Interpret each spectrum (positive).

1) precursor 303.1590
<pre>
119.086:127 <C9H11+>;
133.101:143;
145.101:138;
157.101:197;
159.117:158 <C12H15+>;
161.096:138 <C11H13O+>;
169.101:135 <C13H13+>;
171.117:180 <C13H15+>;
173.096:147 <C12H13O+>;
183.117:125 <C14H15+>;
187.111:124;
197.132:180 <C15H17+>;
201.091:136;
201.128:122 <C14H17O+>;
211.148:198 <C16H19+>;
215.107:121 <C14H15O2+>;
215.143:177 <C15H19O+>;
219.102:121 <C13H15O3+>;
225.127:136 <C16H17O+>;
229.159:142 <C16H21O+>;
239.143:208 <C17H19O+>;
243.138:313 <C16H19O2+>;
257.154:418;
267.138:129;
285.114:141;
285.149:416 <C18H21O3+>;
285.185:168;
303.159:1000 <C18H23O4+ precursor>
</pre>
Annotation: The ion is C18H23O4+. (p = 1.00). It comes off at 465 s.

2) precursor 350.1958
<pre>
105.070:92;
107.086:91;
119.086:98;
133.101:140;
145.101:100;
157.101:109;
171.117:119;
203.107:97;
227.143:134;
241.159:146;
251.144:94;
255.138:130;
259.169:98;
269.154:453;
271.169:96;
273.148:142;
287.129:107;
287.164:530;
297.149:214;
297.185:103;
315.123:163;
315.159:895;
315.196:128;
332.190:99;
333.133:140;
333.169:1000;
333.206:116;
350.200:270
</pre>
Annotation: Ion C19H28NO5+, likely [M+NH4]+ of C19H24O5; structure open. It comes off at 459 s.

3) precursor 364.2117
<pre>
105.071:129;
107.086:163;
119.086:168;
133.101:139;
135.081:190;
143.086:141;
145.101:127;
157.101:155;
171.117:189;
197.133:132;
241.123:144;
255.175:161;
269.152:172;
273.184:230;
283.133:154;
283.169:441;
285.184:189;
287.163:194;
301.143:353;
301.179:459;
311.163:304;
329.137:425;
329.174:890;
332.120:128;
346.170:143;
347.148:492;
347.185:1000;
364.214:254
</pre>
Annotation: The ion is C20H30NO5+. This ion alone may not settle the call. It comes off at 466 s.

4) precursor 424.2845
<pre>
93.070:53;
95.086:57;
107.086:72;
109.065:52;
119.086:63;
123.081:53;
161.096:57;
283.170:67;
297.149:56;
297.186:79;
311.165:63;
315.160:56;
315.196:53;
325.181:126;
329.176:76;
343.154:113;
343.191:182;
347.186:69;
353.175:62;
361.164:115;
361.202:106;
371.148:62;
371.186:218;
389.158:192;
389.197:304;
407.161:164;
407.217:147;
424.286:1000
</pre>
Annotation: By mass alone: 123.081 C8H11O+, 119.086 C9H11+, 109.065 C7H9O+, 107.086 C8H11+, 95.086 C7H11+, 93.070 C7H9+. No confident formula. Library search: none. It comes off at 447 s.

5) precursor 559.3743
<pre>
86.097:70 <C5H12N+>;
95.050:71 <C6H7O+>;
95.086:51 <C7H11+>;
97.065:41 <C6H9O+>;
105.070:47 <C8H9+>;
107.086:58 <C8H11+>;
109.065:62 <C7H9O+>;
119.086:77 <C9H11+>;
121.065:51 <C8H9O+>;
121.102:54 <C9H13+>;
123.081:44 <C8H11O+>;
128.107:102 <C7H14NO+>;
135.080:69 <C9H11O+>;
145.102:38;
147.080:43 <C10H11O+>;
149.095:41;
159.080:39 <C11H11O+>;
159.149:48 <C8H19N2O+>;
161.096:47 <C11H13O+>;
163.075:41 <C10H11O2+>;
171.117:38 <C13H15+>;
173.133:38 <C13H17+>;
177.091:39 <C11H13O2+>;
229.123:47 <C15H17O2+>;
515.161:51;
523.354:65 <C32H47N2O4+>;
541.367:333 <C32H49N2O5+>;
559.373:1000 <C32H51N2O6+ precursor>
</pre>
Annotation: Best ion formula, uncertain: C32H51N2O6+. This scan alone may not settle the call. (p = 0.78). It comes off at 482 s.

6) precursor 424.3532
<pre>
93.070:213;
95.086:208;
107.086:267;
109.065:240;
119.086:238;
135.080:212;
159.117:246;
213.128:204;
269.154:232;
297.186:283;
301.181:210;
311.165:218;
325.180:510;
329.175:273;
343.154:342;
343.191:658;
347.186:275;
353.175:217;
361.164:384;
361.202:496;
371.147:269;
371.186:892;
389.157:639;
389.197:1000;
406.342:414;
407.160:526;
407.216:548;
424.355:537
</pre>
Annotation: The ion is C24H46N3O3+. This scan alone may not settle the call. Much of the strong signal is not assigned to this ion. It comes off at 455 s.

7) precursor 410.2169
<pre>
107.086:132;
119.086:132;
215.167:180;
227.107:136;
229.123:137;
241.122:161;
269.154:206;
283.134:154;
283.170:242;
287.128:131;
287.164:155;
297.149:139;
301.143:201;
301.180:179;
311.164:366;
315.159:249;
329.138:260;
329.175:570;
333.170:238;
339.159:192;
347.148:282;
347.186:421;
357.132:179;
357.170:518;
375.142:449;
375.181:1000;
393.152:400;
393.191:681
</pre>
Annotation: Precursor loses NH3 to 393.191, H2O + NH3 to 375.181. By mass alone: 119.086 C9H11+, 107.086 C8H11+. No confident formula. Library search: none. It comes off at 413 s.

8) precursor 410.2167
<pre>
95.086:179 <C7H11+>;
107.086:232 <C8H11+>;
119.086:251 <C9H11+>;
121.101:194 <C9H13+>;
133.102:187;
135.081:160 <C9H11O+>;
159.117:221 <C12H15+>;
173.132:181 <C13H17+>;
203.107:168 <C13H15O2+>;
269.153:260;
283.169:205 <C19H23O2+>;
297.148:191;
301.180:189 <C19H25O3+>;
311.164:336;
311.200:188;
315.160:294 <C19H23O4+>;
329.175:573;
329.212:194;
333.170:252;
339.159:210 <C21H23O4+>;
347.185:494;
357.170:469 <C21H25O5+>;
357.207:346;
375.180:1000;
375.218:306;
392.206:163;
393.152:205;
393.193:707 <C21H29O7+>
</pre>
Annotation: Ion C21H32NO7+, likely [M+NH4]+ of C21H28O7; structure open. (p = 0.98). It comes off at 468 s.

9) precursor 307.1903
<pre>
95.086:281 <C7H11+>;
99.044:148 <C5H7O2+>;
107.086:180 <C8H11+>;
109.102:154 <C8H13+>;
113.096:138 <C7H13O+>;
119.086:188 <C9H11+>;
121.101:150 <C9H13+>;
133.101:186;
145.101:190;
155.107:251 <C9H15O2+>;
159.117:182 <C12H15+>;
161.096:139 <C11H13O+>;
173.133:166 <C13H17+>;
187.112:163 <C13H15O+>;
189.127:192 <C13H17O+>;
205.122:154 <C13H17O2+>;
229.159:150 <C16H21O+>;
231.138:188 <C15H19O2+>;
243.138:205;
243.174:157 <C17H23O+>;
247.169:176;
249.149:169 <C15H21O3+>;
261.149:185 <C16H21O3+>;
261.184:143;
271.170:270 <C18H23O2+>;
289.144:220;
289.180:710;
307.190:1000 <C18H27O4+ precursor>
</pre>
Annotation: The ion is C18H27O4+. (p = 1.00). It comes off at 474 s.

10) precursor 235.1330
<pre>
83.050:34 <C5H7O+>;
100.076:52;
105.070:60 <C8H9+>;
107.086:56 <C8H11+>;
109.065:47 <C7H9O+>;
119.086:70 <C9H11+>;
123.081:74 <C8H11O+>;
131.085:42 <C10H11+>;
133.101:78;
145.101:40;
147.081:45 <C10H11O+>;
147.117:114 <C11H15+>;
149.096:35 <C10H13O+>;
151.076:504 <C9H11O2+>;
157.101:34;
161.060:35 <C10H9O2+>;
161.096:76 <C11H13O+>;
161.132:44 <C12H17+>;
171.117:72 <C13H15+>;
175.076:47 <C11H11O2+>;
175.112:145 <C12H15O+>;
177.091:378 <C11H13O2+>;
189.091:57 <C12H13O2+>;
189.127:166 <C13H17O+>;
193.122:89 <C12H17O2+>;
217.088:54;
217.123:170 <C14H17O2+>;
235.133:1000 <C14H19O3+ precursor>
</pre>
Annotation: Ion C14H19O3+, likely [M+H]+ of C14H18O3; structure open. (p = 0.76). It comes off at 433 s.

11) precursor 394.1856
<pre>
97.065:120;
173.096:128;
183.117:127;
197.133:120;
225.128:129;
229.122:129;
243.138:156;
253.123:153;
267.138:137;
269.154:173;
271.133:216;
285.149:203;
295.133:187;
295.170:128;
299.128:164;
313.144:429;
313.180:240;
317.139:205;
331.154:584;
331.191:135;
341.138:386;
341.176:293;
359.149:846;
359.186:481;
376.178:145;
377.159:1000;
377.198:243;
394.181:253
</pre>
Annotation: Ion C20H28NO7+, likely [M+NH4]+ of C20H24O7; structure open. It comes off at 391 s.

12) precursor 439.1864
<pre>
81.070:123 <C6H9+>;
93.070:87 <C7H9+>;
95.086:113 <C7H11+>;
97.065:90 <C6H9O+>;
107.086:159 <C8H11+>;
109.065:111 <C7H9O+>;
119.086:107 <C9H11+>;
121.102:121 <C9H13+>;
123.080:157 <C8H11O+>;
133.102:145;
139.076:104 <C8H11O2+>;
145.102:127;
149.096:101 <C10H13O+>;
150.091:1000 <C9H12NO+>;
159.117:93 <C12H15+>;
161.096:105 <C11H13O+>;
169.101:87 <C13H13+>;
173.096:95 <C12H13O+>;
175.112:104 <C12H15O+>;
225.127:91 <C16H17O+>;
284.092:95 <C16H14NO4+>;
302.102:281;
376.183:90;
386.204:136;
403.172:107;
404.168:155;
404.223:182;
422.189:130
</pre>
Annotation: Best ion formula, uncertain: C24H27N2O6+. This scan alone may not settle the call. (p = 0.74). It comes off at 463 s.

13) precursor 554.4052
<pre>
81.070:34 <C6H9+>;
93.071:41 <C7H9+>;
95.086:135 <C7H11+>;
105.070:32 <C8H9+>;
107.086:60 <C8H11+>;
109.102:33 <C8H13+>;
110.097:47 <C7H12N+>;
119.086:41 <C9H11+>;
121.101:44 <C9H13+>;
133.101:51;
138.091:42 <C8H12NO+>;
145.101:34;
147.117:53 <C11H15+>;
156.102:153 <C8H14NO2+>;
159.117:38 <C12H15+>;
163.112:29 <C11H15O+>;
210.186:30 <C13H24NO+>;
220.169:30;
238.180:90 <C14H24NO2+>;
294.206:69;
312.217:123;
444.347:89;
462.358:78 <C28H48NO4+>;
480.369:74 <C28H50NO5+>;
500.381:50;
518.388:171 <C31H52NO5+>;
536.399:243;
554.409:1000 <C31H56NO7+ precursor>
</pre>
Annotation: Ion C31H56NO7+, likely [M+H]+ of C31H55NO7; structure open. (p = 0.87). It comes off at 470 s.

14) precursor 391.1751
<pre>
93.071:60 <C7H9+>;
95.050:58 <C6H7O+>;
97.065:60 <C6H9O+>;
107.086:73 <C8H11+>;
119.086:70 <C9H11+>;
121.101:60 <C9H13+>;
133.101:59;
145.101:62;
149.023:1000 <C8H5O3+>;
159.117:62 <C12H15+>;
167.034:76 <C8H7O4+>;
173.097:64 <C12H13O+>;
187.112:60 <C13H15O+>;
199.112:65 <C14H15O+>;
211.112:59 <C15H15O+>;
225.127:71;
229.123:65 <C15H17O2+>;
281.154:74 <C19H21O2+>;
285.149:65 <C18H21O3+>;
309.149:62;
327.159:118;
327.196:87;
345.169:117;
355.153:62;
355.191:101;
373.164:163;
373.202:138;
391.173:360 <C21H27O7+ precursor>
</pre>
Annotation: Ion C21H27O7+, likely [M+H]+ of C21H26O7; structure open. (p = 0.80). It comes off at 421 s.

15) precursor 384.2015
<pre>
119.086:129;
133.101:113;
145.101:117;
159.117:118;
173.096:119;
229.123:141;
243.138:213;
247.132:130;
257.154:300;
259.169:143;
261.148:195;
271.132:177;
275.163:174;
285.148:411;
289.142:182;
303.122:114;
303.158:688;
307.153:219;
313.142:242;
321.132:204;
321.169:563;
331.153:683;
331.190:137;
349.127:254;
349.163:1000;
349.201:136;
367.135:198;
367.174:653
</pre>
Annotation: Best ion formula, uncertain: C19H30NO7+. This ion alone may not settle the call. It comes off at 395 s.

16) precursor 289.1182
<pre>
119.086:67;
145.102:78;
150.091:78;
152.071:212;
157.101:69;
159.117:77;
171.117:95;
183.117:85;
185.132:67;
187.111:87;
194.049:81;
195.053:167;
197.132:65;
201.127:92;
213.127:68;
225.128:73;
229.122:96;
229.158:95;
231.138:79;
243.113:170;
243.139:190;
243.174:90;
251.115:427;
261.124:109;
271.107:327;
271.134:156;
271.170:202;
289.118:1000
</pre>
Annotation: The ion is C15H17N2O4+. This scan alone may not settle the call. It comes off at 458 s.

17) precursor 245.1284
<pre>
81.071:45 <C6H9+>;
95.086:41 <C7H11+>;
105.070:54 <C8H9+>;
107.086:52 <C8H11+>;
116.053:75;
119.086:50 <C9H11+>;
131.086:42 <C10H11+>;
143.086:66 <C11H11+>;
145.101:59;
147.080:41 <C10H11O+>;
157.101:112;
159.117:58 <C12H15+>;
161.096:61;
171.117:99 <C13H15+>;
173.096:63 <C12H13O+>;
185.096:95 <C13H13O+>;
185.133:86;
189.091:43 <C12H13O2+>;
189.128:41 <C13H17O+>;
199.112:149;
199.148:82;
203.118:234 <C12H15N2O+>;
203.143:45;
227.070:75;
227.106:122;
227.143:96;
227.183:80;
245.128:1000 <C14H17N2O2+ precursor>
</pre>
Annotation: Best ion formula, uncertain: C14H17N2O2+. (p = 0.75). It comes off at 446 s.

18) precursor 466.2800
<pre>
84.043:105;
84.049:36;
102.053:139;
107.084:31;
119.083:42;
124.074:83;
125.058:45;
133.099:32;
142.084:87;
222.149:73 <C13H20NO2+>;
234.149:128 <C14H20NO2+>;
385.199:42;
413.191:47;
431.206:77;
448.270:1000 <C25H38NO6+>;
449.223:39;
466.281:685 <C25H40NO7+ precursor>
</pre>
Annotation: Best ion formula, uncertain: C25H40NO7+. This scan alone may not settle the call. (p = 0.87). It comes off at 470 s.

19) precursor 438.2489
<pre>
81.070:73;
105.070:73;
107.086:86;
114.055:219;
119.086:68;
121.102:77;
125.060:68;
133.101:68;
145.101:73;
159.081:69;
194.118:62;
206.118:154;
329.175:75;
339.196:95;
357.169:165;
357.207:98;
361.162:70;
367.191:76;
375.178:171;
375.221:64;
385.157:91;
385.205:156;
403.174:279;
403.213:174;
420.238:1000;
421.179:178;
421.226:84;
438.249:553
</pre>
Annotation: The ion is C23H36NO7+. It comes off at 459 s.

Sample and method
Source given for the study: environmental samples
Acquired on: Q Exactive
Preparation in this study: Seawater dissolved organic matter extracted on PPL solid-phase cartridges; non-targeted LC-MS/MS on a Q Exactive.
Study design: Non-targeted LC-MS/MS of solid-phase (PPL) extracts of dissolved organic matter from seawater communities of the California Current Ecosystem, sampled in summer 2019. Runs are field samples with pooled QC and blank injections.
Extract: PPL solid-phase extraction
Material: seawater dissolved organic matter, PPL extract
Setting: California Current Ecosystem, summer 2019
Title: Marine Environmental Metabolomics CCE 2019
